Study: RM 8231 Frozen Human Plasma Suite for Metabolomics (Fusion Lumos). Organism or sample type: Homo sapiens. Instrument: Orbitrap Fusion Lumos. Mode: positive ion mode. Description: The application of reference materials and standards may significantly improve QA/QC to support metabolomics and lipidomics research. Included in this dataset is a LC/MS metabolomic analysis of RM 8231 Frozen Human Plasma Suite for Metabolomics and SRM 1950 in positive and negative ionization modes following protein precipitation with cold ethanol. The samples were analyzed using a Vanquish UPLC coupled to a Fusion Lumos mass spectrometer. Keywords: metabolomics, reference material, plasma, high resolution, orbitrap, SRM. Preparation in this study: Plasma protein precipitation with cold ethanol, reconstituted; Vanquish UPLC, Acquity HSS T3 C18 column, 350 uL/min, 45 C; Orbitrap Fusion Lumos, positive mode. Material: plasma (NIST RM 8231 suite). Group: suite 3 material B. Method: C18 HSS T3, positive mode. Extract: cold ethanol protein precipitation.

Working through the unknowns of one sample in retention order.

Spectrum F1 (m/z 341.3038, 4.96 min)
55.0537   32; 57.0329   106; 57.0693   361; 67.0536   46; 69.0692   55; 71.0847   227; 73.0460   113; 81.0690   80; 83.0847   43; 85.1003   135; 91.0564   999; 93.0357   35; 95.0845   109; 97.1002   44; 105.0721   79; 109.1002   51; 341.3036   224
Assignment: Assigned ions: 71.0847 C5H11+, 57.0693 C4H9+. Ion formula C21H41O3+; adduct and structure open.

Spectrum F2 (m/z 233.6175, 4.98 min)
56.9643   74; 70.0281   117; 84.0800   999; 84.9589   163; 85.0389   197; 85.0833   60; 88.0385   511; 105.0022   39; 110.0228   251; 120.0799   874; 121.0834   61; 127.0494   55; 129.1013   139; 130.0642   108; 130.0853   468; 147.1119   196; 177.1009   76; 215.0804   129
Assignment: Formula: undetermined. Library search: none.

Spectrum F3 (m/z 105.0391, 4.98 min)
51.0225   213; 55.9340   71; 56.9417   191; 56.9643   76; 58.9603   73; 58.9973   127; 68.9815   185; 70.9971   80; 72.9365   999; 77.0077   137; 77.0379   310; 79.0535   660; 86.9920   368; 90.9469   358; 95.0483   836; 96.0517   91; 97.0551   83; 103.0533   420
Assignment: Precursor loses C2H4 to 77.0077, C2H6O to 58.9973. Formula: undetermined. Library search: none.
